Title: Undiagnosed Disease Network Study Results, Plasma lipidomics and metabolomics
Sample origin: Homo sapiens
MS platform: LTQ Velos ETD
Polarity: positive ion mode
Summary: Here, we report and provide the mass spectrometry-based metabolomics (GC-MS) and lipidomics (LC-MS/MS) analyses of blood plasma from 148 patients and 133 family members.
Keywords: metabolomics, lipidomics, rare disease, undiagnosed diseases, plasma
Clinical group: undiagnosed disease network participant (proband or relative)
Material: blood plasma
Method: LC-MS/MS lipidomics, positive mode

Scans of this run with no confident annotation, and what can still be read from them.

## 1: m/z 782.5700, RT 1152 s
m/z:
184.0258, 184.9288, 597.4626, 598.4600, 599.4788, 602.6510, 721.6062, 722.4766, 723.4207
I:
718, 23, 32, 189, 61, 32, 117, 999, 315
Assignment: Composition C44H81NO8P+; not identified further. This scan alone may not settle the call. Some main peaks are unassigned, so the spectrum may be mixed.

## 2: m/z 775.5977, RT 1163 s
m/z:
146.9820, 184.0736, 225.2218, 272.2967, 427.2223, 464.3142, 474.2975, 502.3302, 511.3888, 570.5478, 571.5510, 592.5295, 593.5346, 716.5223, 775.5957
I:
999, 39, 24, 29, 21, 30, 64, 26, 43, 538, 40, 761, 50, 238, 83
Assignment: Best ion formula, uncertain: C42H84N2O8P+. This scan alone may not settle the call.

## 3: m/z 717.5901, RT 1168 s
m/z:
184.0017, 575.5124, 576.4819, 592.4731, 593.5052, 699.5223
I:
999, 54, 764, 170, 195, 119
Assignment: Probably SM 35:1;O2, C40H81N2O6P, as [M+H]+. This scan alone may not settle the call.

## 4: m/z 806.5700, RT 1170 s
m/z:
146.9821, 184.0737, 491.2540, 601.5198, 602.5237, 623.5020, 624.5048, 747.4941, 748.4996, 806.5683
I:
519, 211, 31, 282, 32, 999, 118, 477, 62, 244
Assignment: Best ion formula, uncertain: C44H82NNaO8P+. Likely class: Glycerophospholipids.

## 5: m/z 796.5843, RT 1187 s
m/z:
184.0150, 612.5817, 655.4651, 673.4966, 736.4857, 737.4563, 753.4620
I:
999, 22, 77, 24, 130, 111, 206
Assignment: Best ion formula, uncertain: C45H83NO8P+.

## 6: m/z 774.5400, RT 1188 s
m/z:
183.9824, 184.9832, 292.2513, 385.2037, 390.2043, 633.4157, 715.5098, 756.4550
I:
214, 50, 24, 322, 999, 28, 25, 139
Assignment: Composition C45H77NO7P+; not identified further. Likely class: Glycerophospholipids. This scan alone may not settle the call.

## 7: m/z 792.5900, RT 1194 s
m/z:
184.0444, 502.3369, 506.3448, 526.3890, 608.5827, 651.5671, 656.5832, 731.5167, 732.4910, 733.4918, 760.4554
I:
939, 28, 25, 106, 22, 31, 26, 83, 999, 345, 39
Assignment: Best ion formula, uncertain: C46H83NO7P+. Some main peaks are unassigned, so the spectrum may be mixed.

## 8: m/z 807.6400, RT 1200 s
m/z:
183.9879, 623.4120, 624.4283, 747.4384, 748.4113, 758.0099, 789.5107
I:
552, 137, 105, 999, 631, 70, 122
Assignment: Best ion formula, uncertain: C47H88N2O6P+. This scan alone may not settle the call. Some main peaks are unassigned, so the spectrum may be mixed.

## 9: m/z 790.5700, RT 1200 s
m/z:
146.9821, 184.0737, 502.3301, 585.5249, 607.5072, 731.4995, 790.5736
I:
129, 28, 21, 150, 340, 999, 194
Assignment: Losses from the precursor: C3H9N to 731.4995. Likely formula C44H82NO7P ([M+Na]+, ion C44H82NNaO7P+). Likely class: Glycerophospholipids.

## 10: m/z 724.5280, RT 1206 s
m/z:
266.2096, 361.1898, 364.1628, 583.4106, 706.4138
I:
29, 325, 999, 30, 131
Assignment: Best ion formula, uncertain: C41H75NO7P+. This scan alone may not settle the call.

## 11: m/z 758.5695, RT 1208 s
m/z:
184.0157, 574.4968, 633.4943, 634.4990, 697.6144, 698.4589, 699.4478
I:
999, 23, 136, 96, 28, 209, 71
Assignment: Best ion formula, uncertain: C42H81NO8P+. This scan alone may not settle the call.

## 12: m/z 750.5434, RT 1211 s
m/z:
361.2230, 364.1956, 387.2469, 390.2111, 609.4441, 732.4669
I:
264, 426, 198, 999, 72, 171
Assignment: Composition C43H77NO7P+; not identified further. Likely class: Glycerophospholipids. This scan alone may not settle the call.

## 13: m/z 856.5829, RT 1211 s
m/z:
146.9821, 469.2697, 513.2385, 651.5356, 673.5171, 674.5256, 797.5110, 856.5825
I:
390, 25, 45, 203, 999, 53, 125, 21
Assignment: Losses from the precursor: C3H9N to 797.5110. A weak lead: PC 40:6, C48H84NO8P, [M+Na]+.

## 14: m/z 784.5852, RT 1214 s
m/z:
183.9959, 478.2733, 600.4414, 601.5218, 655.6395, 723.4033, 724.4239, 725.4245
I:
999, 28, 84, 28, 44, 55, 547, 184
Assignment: Best ion formula, uncertain: C44H83NO8P+. This scan alone may not settle the call.

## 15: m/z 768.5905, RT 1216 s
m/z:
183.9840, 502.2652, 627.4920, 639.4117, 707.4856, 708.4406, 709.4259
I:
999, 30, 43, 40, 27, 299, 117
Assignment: Best ion formula, uncertain: C44H83NO7P+. Some main peaks are unassigned, so the spectrum may be mixed.

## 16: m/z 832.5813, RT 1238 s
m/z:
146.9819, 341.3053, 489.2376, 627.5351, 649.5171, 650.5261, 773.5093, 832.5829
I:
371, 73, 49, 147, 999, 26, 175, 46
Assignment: Losses from the precursor: C3H9N to 773.5093. A weak lead: PC 38:4, C46H84NO8P, [M+Na]+.

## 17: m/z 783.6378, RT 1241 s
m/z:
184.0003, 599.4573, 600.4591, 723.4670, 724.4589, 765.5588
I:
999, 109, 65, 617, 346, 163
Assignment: Best ion formula, uncertain: C45H88N2O6P+. This scan alone may not settle the call. Some main peaks are unassigned, so the spectrum may be mixed.

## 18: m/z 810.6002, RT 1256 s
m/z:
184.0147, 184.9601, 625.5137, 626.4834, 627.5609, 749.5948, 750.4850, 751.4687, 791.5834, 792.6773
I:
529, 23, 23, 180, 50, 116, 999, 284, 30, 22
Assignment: Best ion formula, uncertain: C46H85NO8P+. Some main peaks are unassigned, so the spectrum may be mixed.

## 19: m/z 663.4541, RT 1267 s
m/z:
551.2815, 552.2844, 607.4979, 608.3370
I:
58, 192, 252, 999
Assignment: Composition C42H64O4P+; not identified further. This scan alone may not settle the call. Some main peaks are unassigned, so the spectrum may be mixed.

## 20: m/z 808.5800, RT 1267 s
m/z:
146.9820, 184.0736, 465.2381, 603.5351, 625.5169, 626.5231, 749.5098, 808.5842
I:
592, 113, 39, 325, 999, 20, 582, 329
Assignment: Composition C44H84NNaO8P+; not identified further. Likely class: Glycerophospholipids.

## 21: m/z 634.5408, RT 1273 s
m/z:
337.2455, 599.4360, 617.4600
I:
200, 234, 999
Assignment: Composition C39H72NO5+; not identified further. This scan alone may not settle the call. Some main peaks are unassigned, so the spectrum may be mixed.

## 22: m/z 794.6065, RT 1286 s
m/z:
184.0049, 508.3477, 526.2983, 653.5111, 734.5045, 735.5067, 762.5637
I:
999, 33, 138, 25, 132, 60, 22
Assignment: Best ion formula, uncertain: C46H85NO7P+. This scan alone may not settle the call. Some main peaks are unassigned, so the spectrum may be mixed.
